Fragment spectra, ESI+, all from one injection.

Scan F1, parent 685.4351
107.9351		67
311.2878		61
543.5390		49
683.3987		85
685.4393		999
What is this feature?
Tentative composition C42H63NaO4P+. Another ion of the same compound would help confirm this. It comes off at 488 s.

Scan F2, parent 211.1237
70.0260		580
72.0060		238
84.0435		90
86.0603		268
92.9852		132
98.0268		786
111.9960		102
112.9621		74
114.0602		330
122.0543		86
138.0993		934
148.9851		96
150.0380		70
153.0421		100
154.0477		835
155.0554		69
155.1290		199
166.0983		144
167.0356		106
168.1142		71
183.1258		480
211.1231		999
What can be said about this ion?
Unknown. It comes off at 274 s.

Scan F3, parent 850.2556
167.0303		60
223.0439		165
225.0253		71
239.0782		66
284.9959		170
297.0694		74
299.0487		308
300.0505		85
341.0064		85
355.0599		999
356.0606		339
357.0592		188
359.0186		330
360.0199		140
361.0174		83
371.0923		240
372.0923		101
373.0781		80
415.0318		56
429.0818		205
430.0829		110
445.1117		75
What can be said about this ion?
Tentative composition C42H44NO18+. Another ion of the same compound would help confirm this. It comes off at 458 s.
Peak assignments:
- 223.0439 = C7H11O8+
- 284.9959 = C6H7NO12+•
- 357.0592 = C18H13O8+
- 371.0923 = C23H15O5+
- 372.0923 = C15H18NO10+
- 429.0818 = C21H17O10+
- 430.0829 = C13H20NO15+
- 445.1117 = C22H21O10+

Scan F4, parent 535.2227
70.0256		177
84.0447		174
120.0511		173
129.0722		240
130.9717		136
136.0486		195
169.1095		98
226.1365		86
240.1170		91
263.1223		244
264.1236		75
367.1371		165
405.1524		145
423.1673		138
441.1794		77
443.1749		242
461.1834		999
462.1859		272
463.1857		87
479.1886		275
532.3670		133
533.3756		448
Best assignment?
Fragments with one fitting formula: 84.0447 C4H6NO+. Commonly read as 84.0447 (glutamate or glutamine fragment), though other structures fit. It comes off at 289 s.

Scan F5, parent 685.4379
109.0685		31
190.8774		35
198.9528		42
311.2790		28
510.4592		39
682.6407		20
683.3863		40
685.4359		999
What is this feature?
Tentative composition C37H67O7P2+. A better scan would help confirm this. It comes off at 441 s.

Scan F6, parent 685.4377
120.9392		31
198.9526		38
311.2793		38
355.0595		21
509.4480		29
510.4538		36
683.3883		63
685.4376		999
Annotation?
Tentative composition C37H67O7P2+. A better scan would help confirm this. It comes off at 442 s.

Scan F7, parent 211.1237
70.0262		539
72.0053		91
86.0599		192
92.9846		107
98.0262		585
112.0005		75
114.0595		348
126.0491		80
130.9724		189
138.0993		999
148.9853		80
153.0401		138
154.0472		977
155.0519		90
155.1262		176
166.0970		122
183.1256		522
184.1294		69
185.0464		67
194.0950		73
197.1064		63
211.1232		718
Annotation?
No confident match or formula. It comes off at 276 s.

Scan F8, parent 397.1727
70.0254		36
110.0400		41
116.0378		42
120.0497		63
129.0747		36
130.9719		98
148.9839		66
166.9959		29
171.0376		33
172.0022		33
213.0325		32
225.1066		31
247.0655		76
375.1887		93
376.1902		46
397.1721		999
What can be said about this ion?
Tentative composition C20H26N2NaO5+. A better scan would help confirm this. It comes off at 277 s.

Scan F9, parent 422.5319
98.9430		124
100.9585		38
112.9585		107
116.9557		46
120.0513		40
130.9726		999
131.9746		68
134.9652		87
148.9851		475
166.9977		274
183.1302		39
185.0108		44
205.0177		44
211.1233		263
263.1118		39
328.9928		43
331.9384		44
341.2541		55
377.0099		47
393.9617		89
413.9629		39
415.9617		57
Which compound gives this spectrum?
Reads as inorganic or metal-containing ion. It comes off at 299 s.

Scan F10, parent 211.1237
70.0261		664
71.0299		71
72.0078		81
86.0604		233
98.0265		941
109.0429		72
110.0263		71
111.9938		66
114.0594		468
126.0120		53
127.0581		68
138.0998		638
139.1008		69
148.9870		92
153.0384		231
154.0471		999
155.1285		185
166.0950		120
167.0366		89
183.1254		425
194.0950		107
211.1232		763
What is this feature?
Not annotated. It comes off at 311 s.

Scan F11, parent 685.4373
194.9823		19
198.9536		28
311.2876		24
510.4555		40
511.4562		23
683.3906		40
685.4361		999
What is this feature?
Tentative composition C37H67O7P2+. A better scan would help confirm this. It comes off at 439 s.

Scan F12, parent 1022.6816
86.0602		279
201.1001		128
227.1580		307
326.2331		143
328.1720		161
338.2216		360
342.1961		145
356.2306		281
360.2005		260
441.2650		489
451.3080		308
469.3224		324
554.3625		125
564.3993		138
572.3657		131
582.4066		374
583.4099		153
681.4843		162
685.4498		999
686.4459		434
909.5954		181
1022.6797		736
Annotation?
Fragments with one fitting formula: 86.0602 C4H8NO+. It comes off at 370 s.

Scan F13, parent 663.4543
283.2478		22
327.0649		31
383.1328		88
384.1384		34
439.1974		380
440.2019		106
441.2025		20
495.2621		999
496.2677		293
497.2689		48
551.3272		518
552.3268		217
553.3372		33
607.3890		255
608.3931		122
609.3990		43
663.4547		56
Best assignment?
Ion formula C42H64O4P+; adduct and structure open. A better scan would help confirm this. It comes off at 496 s.

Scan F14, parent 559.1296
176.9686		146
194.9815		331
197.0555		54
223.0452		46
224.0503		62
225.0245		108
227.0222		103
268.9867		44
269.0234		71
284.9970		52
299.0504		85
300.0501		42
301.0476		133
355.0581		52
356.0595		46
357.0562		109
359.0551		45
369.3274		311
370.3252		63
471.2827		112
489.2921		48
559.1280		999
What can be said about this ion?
Tentative composition C26H25ClN6NaO3S+. A better scan would help confirm this. It comes off at 372 s.
Ranked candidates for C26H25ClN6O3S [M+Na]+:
- 8% N#CCCN(C1CCCC1)S(=O)(=O)c1ccc(Nc2ncc3c(n2)-c2ccc(Cl)cc2NC(=O)C3)cc1
- 3% [C-]#[N+]CCN(C1CCCC1)S(=O)(=O)c1ccc(Nc2ncc3c(n2)-c2ccc(Cl)cc2NC(=O)C3)cc1
- 89% not listed
Peak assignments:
- 225.0245 = C10H10ClN2S+
- 559.1280 = C26H25ClN6NaO3S+ (precursor)

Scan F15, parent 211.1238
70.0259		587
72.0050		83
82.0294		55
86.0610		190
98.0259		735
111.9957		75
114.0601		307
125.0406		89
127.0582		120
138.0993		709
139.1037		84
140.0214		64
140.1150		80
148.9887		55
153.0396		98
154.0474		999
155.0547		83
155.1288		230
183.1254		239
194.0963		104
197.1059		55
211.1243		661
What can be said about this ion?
Precursor loses NH3 to 194.0963. It comes off at 308 s.

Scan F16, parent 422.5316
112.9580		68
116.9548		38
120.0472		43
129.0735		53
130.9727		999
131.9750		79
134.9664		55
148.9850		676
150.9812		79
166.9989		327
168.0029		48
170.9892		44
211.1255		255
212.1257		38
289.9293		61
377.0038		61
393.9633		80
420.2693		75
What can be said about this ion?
Reads as inorganic or metal-containing ion. It comes off at 297 s.

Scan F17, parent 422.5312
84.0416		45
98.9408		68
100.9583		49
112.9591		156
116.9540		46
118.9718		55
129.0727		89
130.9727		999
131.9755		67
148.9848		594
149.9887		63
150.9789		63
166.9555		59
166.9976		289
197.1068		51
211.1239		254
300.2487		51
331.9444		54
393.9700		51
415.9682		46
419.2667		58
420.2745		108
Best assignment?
Reads as inorganic or metal-containing ion. It comes off at 296 s.

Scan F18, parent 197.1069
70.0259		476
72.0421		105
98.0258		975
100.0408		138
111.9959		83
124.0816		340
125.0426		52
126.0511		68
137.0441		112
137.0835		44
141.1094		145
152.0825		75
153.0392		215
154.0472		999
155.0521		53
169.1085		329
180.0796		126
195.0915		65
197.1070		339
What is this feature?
Precursor loses NH3 to 180.0796. It comes off at 316 s.

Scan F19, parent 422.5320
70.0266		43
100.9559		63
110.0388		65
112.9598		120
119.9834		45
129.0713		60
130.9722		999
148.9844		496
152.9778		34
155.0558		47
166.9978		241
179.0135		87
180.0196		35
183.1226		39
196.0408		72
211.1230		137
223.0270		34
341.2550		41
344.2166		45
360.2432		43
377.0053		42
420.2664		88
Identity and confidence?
Reads as inorganic or metal-containing ion. It comes off at 300 s.

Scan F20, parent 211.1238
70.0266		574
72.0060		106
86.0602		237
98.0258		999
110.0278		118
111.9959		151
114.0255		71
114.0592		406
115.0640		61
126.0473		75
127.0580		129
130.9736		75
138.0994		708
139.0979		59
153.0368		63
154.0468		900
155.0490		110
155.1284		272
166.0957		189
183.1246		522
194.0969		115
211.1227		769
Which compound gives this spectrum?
Precursor loses NH3 to 194.0969. It comes off at 305 s.

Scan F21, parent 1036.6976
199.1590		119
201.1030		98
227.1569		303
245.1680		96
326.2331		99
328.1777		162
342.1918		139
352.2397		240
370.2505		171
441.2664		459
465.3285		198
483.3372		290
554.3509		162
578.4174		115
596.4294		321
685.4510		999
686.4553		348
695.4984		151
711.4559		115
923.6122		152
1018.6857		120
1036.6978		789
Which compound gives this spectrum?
Precursor loses H2O to 1018.6857. It comes off at 376 s.

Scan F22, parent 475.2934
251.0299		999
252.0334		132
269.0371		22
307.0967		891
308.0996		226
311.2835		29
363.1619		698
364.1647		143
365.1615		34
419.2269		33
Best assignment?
Tentative composition C26H35N8O+. Another ion of the same compound would help confirm this. Much of the strong signal is not assigned to this ion. It comes off at 343 s.

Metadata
Organism: Staphylococcus sp.
Acquired on: impact HD
Material: culture extract of skin isolate
Extract: SPE HLB, 100% MeOH elution
Setting: human skin isolate
Medium: TSB
Data set: Human Skin Microbiome Isolates
Accession: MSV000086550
